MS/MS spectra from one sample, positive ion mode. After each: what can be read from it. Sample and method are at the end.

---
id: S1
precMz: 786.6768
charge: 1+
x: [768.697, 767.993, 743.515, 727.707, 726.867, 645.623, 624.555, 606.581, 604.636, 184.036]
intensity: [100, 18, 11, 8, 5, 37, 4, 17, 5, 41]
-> Best ion formula, uncertain: C46H90NO8+. The selected precursor is its M+2 isotope peak. It comes off at 1427 s.

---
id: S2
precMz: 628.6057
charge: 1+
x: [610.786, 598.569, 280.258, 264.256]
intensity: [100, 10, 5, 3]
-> The ion is C42H78NO2+. This scan alone may not settle the call. Much of the strong signal is not assigned to this ion. It comes off at 1429 s.

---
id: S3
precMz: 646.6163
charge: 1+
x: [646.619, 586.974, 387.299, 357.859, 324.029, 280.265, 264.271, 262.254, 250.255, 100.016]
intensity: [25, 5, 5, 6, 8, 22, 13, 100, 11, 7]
assignment: ["C42H80NO3+ (precursor)", null, null, null, null, "C18H34NO+", "C18H34N+", "C18H32N+", "C17H32N+", null]
-> Likely formula C42H79NO3 ([M+H]+, ion C42H80NO3+). This scan alone may not settle the call. It comes off at 1430 s.

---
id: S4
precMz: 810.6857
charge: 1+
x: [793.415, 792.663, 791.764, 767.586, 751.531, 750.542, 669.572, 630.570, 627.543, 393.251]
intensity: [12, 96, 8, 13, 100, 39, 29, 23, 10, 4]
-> Best ion formula, uncertain: C48H92NO8+. It comes off at 1431 s.

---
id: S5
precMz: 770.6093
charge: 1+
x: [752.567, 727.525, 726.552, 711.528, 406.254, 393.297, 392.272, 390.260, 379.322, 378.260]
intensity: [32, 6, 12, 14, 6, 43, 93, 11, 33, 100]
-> Best ion formula, uncertain: C44H85NO7P+. It comes off at 1431 s.

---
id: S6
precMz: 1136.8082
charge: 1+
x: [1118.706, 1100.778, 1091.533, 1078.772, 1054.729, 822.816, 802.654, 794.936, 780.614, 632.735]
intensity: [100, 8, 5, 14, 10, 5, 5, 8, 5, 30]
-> Best ion formula, uncertain: C60H114NO18+. This scan alone may not settle the call. Much of the strong signal is not assigned to this ion. It comes off at 1435 s.

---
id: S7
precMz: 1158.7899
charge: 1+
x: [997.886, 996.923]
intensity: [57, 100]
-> Best ion formula, uncertain: C60H113NNaO18+. This ion alone may not settle the call. It comes off at 1436 s.

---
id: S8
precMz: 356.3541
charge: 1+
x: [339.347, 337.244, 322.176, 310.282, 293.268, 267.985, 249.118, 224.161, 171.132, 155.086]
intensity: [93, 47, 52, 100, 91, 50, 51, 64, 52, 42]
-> Best ion formula, uncertain: C22H46NO2+. Much of the strong signal is not assigned to this ion. It comes off at 1438 s.

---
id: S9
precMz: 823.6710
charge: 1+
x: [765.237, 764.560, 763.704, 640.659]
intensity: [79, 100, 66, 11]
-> Best ion formula, uncertain: C46H93N2NaO6P+. This scan alone may not settle the call. Much of the strong signal is not assigned to this ion. It comes off at 1440 s.

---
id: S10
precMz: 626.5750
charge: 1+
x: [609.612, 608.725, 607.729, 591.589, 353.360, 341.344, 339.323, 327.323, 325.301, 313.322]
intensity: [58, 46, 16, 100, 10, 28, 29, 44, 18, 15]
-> Best ion formula, uncertain: C38H76NO5+. This scan alone may not settle the call. Much of the strong signal is not assigned to this ion. It comes off at 1441 s.

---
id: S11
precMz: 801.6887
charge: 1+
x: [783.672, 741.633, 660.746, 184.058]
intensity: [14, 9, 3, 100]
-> Best ion formula, uncertain: C46H94N2O6P+. This scan alone may not settle the call. Much of the strong signal is not assigned to this ion. It comes off at 1442 s.

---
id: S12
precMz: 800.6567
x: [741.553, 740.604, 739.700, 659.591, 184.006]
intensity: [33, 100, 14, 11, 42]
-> The ion is C46H91NO7P+. This scan alone may not settle the call. It comes off at 1443 s.

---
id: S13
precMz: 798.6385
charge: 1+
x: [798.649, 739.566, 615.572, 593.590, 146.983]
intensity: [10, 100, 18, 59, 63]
assignment: [null, "C41H81NaO7P+ (C3H9N lost)", null, "C39H77O3+", "C2H5NaO4P+"]
-> Likely the lipid PC O-36:0 (C44H90NO7P, [M+Na]+). It comes off at 1445 s.

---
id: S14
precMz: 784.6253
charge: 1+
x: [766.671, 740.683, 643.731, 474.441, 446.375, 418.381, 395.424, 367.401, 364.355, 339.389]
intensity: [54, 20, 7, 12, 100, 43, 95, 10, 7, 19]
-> Best ion formula, uncertain: C45H87NO7P+. It comes off at 1446 s.

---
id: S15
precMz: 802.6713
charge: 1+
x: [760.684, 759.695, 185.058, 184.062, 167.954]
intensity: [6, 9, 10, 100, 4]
assignment: [null, null, "C5H14O5P+", "C8H10NO4+", null]
-> Best ion formula, uncertain: C46H93NO7P+. This scan alone may not settle the call. It comes off at 1447 s.

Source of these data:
Organism or sample type: Homo sapiens
Instrument: LTQ Orbitrap Velos
Preparation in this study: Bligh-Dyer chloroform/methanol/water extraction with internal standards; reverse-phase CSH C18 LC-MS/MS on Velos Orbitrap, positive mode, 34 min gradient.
Treatment: viral protein NSP6 plasmid
Material: cells
Strain: HEK293T
Time: 48 h
Title: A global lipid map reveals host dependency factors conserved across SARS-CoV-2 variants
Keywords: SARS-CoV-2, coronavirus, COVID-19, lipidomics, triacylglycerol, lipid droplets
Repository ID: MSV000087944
